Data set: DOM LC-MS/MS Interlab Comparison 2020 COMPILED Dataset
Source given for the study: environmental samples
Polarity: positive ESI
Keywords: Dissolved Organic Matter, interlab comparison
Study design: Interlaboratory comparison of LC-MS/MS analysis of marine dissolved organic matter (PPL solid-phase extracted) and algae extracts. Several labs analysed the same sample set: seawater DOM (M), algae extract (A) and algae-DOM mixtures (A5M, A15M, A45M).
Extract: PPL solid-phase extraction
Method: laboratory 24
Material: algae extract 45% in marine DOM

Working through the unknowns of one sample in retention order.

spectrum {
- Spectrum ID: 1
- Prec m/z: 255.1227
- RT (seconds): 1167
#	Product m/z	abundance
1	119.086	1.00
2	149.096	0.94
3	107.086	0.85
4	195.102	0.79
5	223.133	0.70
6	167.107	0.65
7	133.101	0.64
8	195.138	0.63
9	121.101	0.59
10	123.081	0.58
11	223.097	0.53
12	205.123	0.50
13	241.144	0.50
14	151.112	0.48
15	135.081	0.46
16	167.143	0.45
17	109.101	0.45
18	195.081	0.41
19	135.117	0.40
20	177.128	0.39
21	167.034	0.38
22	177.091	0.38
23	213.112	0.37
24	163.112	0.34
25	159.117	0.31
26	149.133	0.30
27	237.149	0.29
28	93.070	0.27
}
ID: Likely formula C13H18O5 ([M+H]+, ion C13H19O5+). (p = 0.86).
Peak formulas, by exact mass: 223.097 C12H15O4+ | 213.112 C11H17O4+ | 195.102 C11H15O3+ | 177.128 C12H17O+ | 177.091 C11H13O2+ | 167.143 C11H19O+ | 167.107 C10H15O2+ | 167.034 C8H7O4+ | 163.112 C11H15O+ | 159.117 C12H15+ | 151.112 C10H15O+ | 149.133 C11H17+ | 149.096 C10H13O+ | 135.117 C10H15+ | 135.081 C9H11O+ | 133.101 C10H13+ | 123.081 C8H11O+ | 121.101 C9H13+ | 119.086 C9H11+ | 109.101 C8H13+ | 107.086 C8H11+ | 93.070 C7H9+

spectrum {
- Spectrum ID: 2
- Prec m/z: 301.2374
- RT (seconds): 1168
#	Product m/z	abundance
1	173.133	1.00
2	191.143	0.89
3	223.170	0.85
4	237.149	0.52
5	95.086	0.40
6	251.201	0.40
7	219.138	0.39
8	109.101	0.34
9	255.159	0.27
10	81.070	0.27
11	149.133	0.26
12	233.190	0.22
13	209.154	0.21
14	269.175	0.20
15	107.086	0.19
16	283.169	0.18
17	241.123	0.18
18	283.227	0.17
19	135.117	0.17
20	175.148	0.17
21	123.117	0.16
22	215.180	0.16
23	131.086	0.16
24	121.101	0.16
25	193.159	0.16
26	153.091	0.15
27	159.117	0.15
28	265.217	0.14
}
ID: Likely formula C17H32O4 ([M+H]+, ion C17H33O4+). (p = 0.72).
Peak formulas, by exact mass: 283.227 C17H31O3+ | 265.217 C17H29O2+ | 251.201 C16H27O2+ | 233.190 C16H25O+ | 223.170 C14H23O2+ | 215.180 C16H23+ | 159.117 C12H15+ | 153.091 C9H13O2+ | 149.133 C11H17+ | 135.117 C10H15+ | 131.086 C10H11+ | 123.117 C9H15+ | 121.101 C9H13+ | 109.101 C8H13+ | 107.086 C8H11+ | 95.086 C7H11+ | 81.070 C6H9+

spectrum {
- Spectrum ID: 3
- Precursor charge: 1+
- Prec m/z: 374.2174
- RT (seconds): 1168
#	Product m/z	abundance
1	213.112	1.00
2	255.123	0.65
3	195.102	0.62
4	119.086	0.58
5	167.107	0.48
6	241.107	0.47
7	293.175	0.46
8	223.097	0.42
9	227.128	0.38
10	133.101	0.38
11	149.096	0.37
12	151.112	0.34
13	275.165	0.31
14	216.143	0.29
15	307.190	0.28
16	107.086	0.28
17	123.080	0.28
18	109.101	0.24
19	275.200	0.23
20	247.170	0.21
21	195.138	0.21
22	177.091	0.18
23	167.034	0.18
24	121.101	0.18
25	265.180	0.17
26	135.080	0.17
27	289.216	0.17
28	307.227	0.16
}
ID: Ion formula probably C18H32NO7+. This spectrum alone may not be enough to confirm it. (p = 0.58).
Peak formulas, by exact mass: 293.175 C17H25O4+ | 275.165 C17H23O3+ | 265.180 C16H25O3+ | 255.123 C13H19O5+ | 247.170 C16H23O2+ | 241.107 C12H17O5+ | 227.128 C12H19O4+ | 213.112 C11H17O4+ | 195.138 C12H19O2+ | 195.102 C11H15O3+ | 177.091 C11H13O2+ | 167.107 C10H15O2+ | 167.034 C8H7O4+ | 151.112 C10H15O+ | 149.096 C10H13O+ | 135.080 C9H11O+ | 133.101 C10H13+ | 123.080 C8H11O+ | 121.101 C9H13+ | 119.086 C9H11+ | 109.101 C8H13+ | 107.086 C8H11+

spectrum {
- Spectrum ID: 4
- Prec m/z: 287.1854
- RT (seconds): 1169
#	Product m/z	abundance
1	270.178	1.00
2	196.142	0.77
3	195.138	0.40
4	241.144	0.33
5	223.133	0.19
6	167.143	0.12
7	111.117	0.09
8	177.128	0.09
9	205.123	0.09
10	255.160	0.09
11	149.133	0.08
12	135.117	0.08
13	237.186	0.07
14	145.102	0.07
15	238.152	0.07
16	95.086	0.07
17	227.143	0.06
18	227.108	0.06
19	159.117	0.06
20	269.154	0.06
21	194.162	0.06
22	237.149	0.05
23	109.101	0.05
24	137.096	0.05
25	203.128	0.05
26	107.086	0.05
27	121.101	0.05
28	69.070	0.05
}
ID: Likely formula C15H26O5 ([M+H]+, ion C15H27O5+). Much of the strong signal is not assigned to this ion.

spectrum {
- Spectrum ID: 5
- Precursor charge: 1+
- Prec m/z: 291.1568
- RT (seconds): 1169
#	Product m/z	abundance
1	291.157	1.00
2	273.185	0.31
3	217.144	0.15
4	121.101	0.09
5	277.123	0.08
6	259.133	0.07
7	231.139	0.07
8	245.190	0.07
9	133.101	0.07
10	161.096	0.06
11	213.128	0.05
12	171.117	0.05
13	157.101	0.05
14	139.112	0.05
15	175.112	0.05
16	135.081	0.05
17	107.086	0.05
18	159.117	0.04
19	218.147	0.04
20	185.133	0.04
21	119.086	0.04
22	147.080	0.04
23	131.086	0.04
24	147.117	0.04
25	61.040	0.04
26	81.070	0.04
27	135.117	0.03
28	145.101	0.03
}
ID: Ion formula probably C15H24NaO4+. Another ion of the same compound would help confirm this. (p = 0.84).
Peak formulas, by exact mass: 291.157 C15H24NaO4+ (precursor) | 231.139 C15H19O2+ | 217.144 C11H21O4+ | 213.128 C15H17O+ | 185.133 C14H17+ | 175.112 C12H15O+ | 171.117 C13H15+ | 161.096 C11H13O+ | 159.117 C12H15+ | 157.101 C12H13+ | 147.117 C11H15+ | 147.080 C10H11O+ | 145.101 C11H13+ | 139.112 C9H15O+ | 135.117 C10H15+ | 135.081 C9H11O+ | 133.101 C10H13+ | 131.086 C10H11+ | 121.101 C9H13+ | 119.086 C9H11+ | 107.086 C8H11+ | 81.070 C6H9+

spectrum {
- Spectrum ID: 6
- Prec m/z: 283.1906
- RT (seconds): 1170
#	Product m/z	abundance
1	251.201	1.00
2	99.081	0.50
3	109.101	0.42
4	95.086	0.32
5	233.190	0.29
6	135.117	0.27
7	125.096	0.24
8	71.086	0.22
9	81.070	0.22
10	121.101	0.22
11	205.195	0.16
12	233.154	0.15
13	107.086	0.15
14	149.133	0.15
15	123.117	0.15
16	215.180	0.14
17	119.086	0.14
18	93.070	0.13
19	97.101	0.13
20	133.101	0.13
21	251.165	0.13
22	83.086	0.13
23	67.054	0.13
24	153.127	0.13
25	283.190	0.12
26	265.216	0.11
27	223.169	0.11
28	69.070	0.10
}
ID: Composition C16H27O4+; not identified further. (p = 0.98).
Peak formulas, by exact mass: 283.190 C16H27O4+ (precursor) | 251.165 C15H23O3+ | 233.154 C15H21O2+ | 223.169 C14H23O2+ | 205.195 C15H25+ | 153.127 C10H17O+ | 149.133 C11H17+ | 135.117 C10H15+ | 133.101 C10H13+ | 125.096 C8H13O+ | 123.117 C9H15+ | 121.101 C9H13+ | 119.086 C9H11+ | 109.101 C8H13+ | 107.086 C8H11+ | 99.081 C6H11O+ | 97.101 C7H13+ | 95.086 C7H11+ | 93.070 C7H9+ | 83.086 C6H11+ | 81.070 C6H9+ | 71.086 C5H11+ | 69.070 C5H9+ | 67.054 C5H7+

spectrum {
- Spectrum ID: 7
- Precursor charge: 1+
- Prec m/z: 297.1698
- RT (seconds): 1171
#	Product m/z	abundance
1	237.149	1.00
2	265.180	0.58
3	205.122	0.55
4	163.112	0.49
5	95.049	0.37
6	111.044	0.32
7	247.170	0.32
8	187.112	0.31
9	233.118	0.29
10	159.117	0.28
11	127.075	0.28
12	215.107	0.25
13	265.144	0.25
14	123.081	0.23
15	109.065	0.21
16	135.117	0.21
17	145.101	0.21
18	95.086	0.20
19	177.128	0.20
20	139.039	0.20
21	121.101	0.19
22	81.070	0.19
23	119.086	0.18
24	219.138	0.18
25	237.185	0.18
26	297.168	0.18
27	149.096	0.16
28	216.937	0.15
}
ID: Likely formula C16H24O5 ([M+H]+, ion C16H25O5+). (p = 0.86).
Peak formulas, by exact mass: 297.168 C16H25O5+ (precursor) | 265.144 C15H21O4+ | 237.149 C14H21O3+ | 233.118 C14H17O3+ | 219.138 C14H19O2+ | 215.107 C14H15O2+ | 205.122 C13H17O2+ | 187.112 C13H15O+ | 177.128 C12H17O+ | 163.112 C11H15O+ | 159.117 C12H15+ | 149.096 C10H13O+ | 145.101 C11H13+ | 139.039 C7H7O3+ | 135.117 C10H15+ | 127.075 C7H11O2+ | 123.081 C8H11O+ | 121.101 C9H13+ | 119.086 C9H11+ | 111.044 C6H7O2+ | 109.065 C7H9O+ | 95.086 C7H11+ | 95.049 C6H7O+ | 81.070 C6H9+

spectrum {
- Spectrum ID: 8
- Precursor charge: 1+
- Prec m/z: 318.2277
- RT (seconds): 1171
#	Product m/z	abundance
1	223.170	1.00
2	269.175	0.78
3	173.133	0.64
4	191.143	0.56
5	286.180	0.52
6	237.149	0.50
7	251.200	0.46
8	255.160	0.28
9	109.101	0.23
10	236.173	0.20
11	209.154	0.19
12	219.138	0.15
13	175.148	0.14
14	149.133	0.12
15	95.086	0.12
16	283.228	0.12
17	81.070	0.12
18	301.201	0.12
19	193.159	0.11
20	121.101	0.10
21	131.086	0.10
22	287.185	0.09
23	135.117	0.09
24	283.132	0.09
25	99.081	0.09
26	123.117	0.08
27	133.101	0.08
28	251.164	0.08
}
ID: Likely formula C16H28O5 ([M+NH4]+, ion C16H32NO5+). This scan alone may not settle the call. (p = 0.90).
Peak formulas, by exact mass: 301.201 C16H29O5+ | 269.175 C15H25O4+ | 255.160 C14H23O4+ | 251.164 C15H23O3+ | 237.149 C14H21O3+ | 223.170 C14H23O2+ | 219.138 C14H19O2+ | 209.154 C13H21O2+ | 193.159 C13H21O+ | 191.143 C13H19O+ | 175.148 C13H19+ | 173.133 C13H17+ | 149.133 C11H17+ | 135.117 C10H15+ | 133.101 C10H13+ | 131.086 C10H11+ | 123.117 C9H15+ | 121.101 C9H13+ | 109.101 C8H13+ | 99.081 C6H11O+ | 95.086 C7H11+ | 81.070 C6H9+
Structure candidates for C16H28O5 [M+NH4]+, most likely first: dimethyl 3-oxotetradecanedioate, COC(=O)CCCCCCCCCCC(=O)CC(=O)OC: 0.29 | other: 0.71

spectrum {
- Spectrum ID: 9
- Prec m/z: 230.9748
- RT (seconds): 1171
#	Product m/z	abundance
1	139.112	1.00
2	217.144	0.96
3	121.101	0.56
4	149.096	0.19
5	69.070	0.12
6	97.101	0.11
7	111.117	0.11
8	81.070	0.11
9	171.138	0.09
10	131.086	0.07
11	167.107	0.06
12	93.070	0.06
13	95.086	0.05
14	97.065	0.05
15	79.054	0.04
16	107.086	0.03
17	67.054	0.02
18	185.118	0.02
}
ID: No confident match or formula.

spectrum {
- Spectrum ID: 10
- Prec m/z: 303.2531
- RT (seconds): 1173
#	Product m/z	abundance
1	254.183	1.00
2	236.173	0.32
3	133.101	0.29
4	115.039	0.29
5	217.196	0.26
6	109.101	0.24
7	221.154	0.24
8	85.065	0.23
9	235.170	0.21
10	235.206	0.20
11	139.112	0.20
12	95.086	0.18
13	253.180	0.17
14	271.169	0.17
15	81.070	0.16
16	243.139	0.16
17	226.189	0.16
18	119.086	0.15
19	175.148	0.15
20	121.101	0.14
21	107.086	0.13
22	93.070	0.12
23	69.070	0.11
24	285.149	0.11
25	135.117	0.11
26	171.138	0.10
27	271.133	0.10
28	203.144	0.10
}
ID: Ion formula probably C17H35O4+. (p = 0.56).
Peak formulas, by exact mass: 235.206 C16H27O+ | 217.196 C16H25+ | 171.138 C10H19O2+ | 139.112 C9H15O+ | 135.117 C10H15+ | 133.101 C10H13+ | 121.101 C9H13+ | 119.086 C9H11+ | 115.039 C5H7O3+ | 109.101 C8H13+ | 107.086 C8H11+ | 95.086 C7H11+ | 93.070 C7H9+ | 85.065 C5H9O+ | 81.070 C6H9+ | 69.070 C5H9+

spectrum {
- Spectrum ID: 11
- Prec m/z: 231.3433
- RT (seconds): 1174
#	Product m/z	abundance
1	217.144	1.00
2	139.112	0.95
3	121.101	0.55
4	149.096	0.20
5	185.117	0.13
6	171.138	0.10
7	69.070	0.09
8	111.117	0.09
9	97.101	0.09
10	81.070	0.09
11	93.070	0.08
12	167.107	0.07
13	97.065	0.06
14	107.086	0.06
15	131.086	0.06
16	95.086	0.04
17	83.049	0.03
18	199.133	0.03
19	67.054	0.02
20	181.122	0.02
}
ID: Unknown.

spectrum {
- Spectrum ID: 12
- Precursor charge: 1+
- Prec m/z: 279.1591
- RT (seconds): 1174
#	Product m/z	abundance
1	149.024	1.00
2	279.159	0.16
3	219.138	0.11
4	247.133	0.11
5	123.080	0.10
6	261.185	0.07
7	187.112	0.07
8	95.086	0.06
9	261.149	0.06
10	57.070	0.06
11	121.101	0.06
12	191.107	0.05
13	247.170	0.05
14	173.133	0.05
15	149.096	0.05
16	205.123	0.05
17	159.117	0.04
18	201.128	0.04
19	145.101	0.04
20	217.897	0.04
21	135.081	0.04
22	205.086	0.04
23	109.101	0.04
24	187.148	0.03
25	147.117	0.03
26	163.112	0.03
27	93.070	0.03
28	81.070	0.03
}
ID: Tentatively Butyl isobutyl phthalate, CCCCOC(=O)c1ccccc1C(=O)OCC(C)C or a related isomer (C16H22O4, [M+H]+). Likely class: Benzene and substituted derivatives. (p = 0.51).
Peak formulas, by exact mass: 279.159 C16H23O4+ (precursor) | 261.149 C16H21O3+ | 247.133 C15H19O3+ | 219.138 C14H19O2+ | 205.123 C13H17O2+ | 201.128 C14H17O+ | 191.107 C12H15O2+ | 187.112 C13H15O+ | 173.133 C13H17+ | 159.117 C12H15+ | 149.096 C10H13O+ | 149.024 C8H5O3+ | 145.101 C11H13+ | 123.080 C8H11O+ | 121.101 C9H13+ | 95.086 C7H11+ | 57.070 C4H9+
Structure candidates for C16H22O4 [M+H]+, most likely first: Dibutyl phthalate, CCCCOC(=O)c1ccccc1C(=O)OCCCC: 0.30 | Diisobutyl phthalate, CC(C)COC(=O)c1ccccc1C(=O)OCC(C)C: 0.08 | Dibutyl terephthalate, CCCCOC(=O)c1ccc(C(=O)OCCCC)cc1: 0.05 | Butyl isobutyl phthalate, CCCCOC(=O)c1ccccc1C(=O)OCC(C)C: 0.04 | other: 0.53

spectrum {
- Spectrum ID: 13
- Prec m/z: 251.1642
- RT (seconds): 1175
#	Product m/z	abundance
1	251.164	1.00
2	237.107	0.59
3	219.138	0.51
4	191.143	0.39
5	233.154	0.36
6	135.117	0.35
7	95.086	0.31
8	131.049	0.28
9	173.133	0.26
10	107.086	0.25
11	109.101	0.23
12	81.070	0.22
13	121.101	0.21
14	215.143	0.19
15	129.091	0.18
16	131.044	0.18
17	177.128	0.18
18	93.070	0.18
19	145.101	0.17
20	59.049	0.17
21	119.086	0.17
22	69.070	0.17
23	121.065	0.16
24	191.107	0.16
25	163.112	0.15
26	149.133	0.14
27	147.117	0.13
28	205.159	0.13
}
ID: Likely formula C15H22O3 ([M+H]+, ion C15H23O3+). This scan alone may not settle the call. (p = 0.88).
Peak formulas, by exact mass: 251.164 C15H23O3+ (precursor) | 233.154 C15H21O2+ | 219.138 C14H19O2+ | 215.143 C15H19O+ | 205.159 C14H21O+ | 191.143 C13H19O+ | 191.107 C12H15O2+ | 177.128 C12H17O+ | 173.133 C13H17+ | 163.112 C11H15O+ | 149.133 C11H17+ | 147.117 C11H15+ | 145.101 C11H13+ | 135.117 C10H15+ | 131.049 C9H7O+ | 129.091 C7H13O2+ | 121.101 C9H13+ | 121.065 C8H9O+ | 119.086 C9H11+ | 109.101 C8H13+ | 107.086 C8H11+ | 95.086 C7H11+ | 93.070 C7H9+ | 81.070 C6H9+ | 69.070 C5H9+ | 59.049 C3H7O+

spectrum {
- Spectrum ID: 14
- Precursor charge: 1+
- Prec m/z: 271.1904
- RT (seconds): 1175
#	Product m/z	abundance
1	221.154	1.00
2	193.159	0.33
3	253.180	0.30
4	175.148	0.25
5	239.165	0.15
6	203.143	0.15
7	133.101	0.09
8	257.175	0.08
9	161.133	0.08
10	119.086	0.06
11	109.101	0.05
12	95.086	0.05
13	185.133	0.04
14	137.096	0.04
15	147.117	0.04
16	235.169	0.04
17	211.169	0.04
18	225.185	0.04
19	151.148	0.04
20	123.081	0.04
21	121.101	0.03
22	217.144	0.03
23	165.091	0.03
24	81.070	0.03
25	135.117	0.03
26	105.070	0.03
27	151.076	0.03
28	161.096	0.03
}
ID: Tentatively the lipid FA 14:2;O2 methyl ester (C15H26O4, [M+H]+). (p = 0.53).
Peak formulas, by exact mass: 257.175 C14H25O4+ | 253.180 C15H25O3+ | 239.165 C14H23O3+ | 235.169 C15H23O2+ | 221.154 C14H21O2+ | 203.143 C14H19O+ | 193.159 C13H21O+ | 185.133 C14H17+ | 175.148 C13H19+ | 161.133 C12H17+ | 147.117 C11H15+ | 137.096 C9H13O+ | 133.101 C10H13+ | 119.086 C9H11+ | 109.101 C8H13+ | 95.086 C7H11+

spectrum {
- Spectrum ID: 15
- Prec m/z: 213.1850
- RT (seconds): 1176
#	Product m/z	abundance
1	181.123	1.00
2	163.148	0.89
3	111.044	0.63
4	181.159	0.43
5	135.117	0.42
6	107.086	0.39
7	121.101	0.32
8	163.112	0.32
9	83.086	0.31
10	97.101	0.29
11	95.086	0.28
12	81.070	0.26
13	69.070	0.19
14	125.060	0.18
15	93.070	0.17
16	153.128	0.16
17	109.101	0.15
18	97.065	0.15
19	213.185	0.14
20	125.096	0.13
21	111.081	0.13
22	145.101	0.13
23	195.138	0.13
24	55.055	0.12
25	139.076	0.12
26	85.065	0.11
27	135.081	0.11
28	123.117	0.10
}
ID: Likely formula C13H24O2 ([M+H]+, ion C13H25O2+). (p = 0.85).
Peak formulas, by exact mass: 213.185 C13H25O2+ (precursor) | 181.159 C12H21O+ | 163.148 C12H19+ | 153.128 C10H17O+ | 135.117 C10H15+ | 125.096 C8H13O+ | 123.117 C9H15+ | 111.081 C7H11O+ | 109.101 C8H13+ | 107.086 C8H11+ | 97.101 C7H13+ | 97.065 C6H9O+ | 95.086 C7H11+ | 93.070 C7H9+ | 85.065 C5H9O+ | 83.086 C6H11+ | 81.070 C6H9+ | 69.070 C5H9+ | 55.055 C4H7+

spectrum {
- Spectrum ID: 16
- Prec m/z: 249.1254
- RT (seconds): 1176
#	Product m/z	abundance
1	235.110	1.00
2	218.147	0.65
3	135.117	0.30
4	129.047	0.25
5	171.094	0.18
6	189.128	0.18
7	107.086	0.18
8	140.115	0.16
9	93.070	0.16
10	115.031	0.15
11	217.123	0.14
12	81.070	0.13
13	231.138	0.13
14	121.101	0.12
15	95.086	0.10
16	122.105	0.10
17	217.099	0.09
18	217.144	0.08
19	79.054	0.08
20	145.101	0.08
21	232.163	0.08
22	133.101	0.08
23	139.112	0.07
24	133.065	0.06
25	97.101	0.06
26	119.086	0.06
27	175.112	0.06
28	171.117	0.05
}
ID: Likely formula C12H21ClO3 ([M+H]+, ion C12H22ClO3+). (p = 0.79).
Peak formulas, by exact mass: 235.110 C11H20ClO3+ | 217.099 C11H18ClO2+ | 171.094 C10H16Cl+ | 145.101 C11H13+ | 139.112 C9H15O+ | 135.117 C10H15+ | 133.101 C10H13+ | 129.047 C7H10Cl+ | 121.101 C9H13+ | 119.086 C9H11+ | 115.031 C6H8Cl+ | 107.086 C8H11+ | 97.101 C7H13+ | 95.086 C7H11+ | 93.070 C7H9+ | 81.070 C6H9+ | 79.054 C6H7+

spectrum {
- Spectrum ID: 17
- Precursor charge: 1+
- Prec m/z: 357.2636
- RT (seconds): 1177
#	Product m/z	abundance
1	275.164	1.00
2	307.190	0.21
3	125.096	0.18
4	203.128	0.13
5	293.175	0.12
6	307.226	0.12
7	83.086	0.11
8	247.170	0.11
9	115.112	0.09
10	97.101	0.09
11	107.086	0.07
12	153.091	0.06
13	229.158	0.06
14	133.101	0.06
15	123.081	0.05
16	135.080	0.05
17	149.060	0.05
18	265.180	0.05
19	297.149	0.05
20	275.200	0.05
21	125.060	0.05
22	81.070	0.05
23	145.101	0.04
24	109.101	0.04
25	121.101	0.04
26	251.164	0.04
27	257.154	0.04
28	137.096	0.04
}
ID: Ion formula probably C20H37O5+. Much of the strong signal is not assigned to this ion.

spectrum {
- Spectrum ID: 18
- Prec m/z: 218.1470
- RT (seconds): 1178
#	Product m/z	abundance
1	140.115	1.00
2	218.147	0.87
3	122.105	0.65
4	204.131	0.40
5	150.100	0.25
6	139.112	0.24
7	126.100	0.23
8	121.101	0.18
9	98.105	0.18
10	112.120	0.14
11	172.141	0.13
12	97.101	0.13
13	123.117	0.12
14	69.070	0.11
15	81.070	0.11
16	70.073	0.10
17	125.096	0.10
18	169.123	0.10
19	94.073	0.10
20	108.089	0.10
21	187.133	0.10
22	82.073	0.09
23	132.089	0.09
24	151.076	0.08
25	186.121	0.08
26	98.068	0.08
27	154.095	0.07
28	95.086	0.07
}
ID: Composition C11H21O4+; not identified further. The selected precursor is its M+1 isotope peak.

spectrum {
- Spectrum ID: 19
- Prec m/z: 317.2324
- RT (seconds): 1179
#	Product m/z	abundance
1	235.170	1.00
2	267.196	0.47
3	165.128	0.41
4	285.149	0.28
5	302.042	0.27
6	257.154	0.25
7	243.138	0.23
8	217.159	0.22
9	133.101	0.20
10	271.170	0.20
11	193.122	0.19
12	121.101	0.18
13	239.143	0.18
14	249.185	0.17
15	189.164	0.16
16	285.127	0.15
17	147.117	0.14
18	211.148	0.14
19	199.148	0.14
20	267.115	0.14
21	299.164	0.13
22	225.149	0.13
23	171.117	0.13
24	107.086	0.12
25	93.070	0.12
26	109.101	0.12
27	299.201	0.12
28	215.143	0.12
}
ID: Likely formula C17H32O5 ([M+H]+, ion C17H33O5+). (p = 0.86).
Peak formulas, by exact mass: 267.196 C16H27O3+ | 249.185 C16H25O2+ | 235.170 C15H23O2+ | 217.159 C15H21O+ | 215.143 C15H19O+ | 199.148 C15H19+ | 189.164 C14H21+ | 171.117 C13H15+ | 165.128 C11H17O+ | 147.117 C11H15+ | 133.101 C10H13+ | 121.101 C9H13+ | 109.101 C8H13+ | 107.086 C8H11+ | 93.070 C7H9+
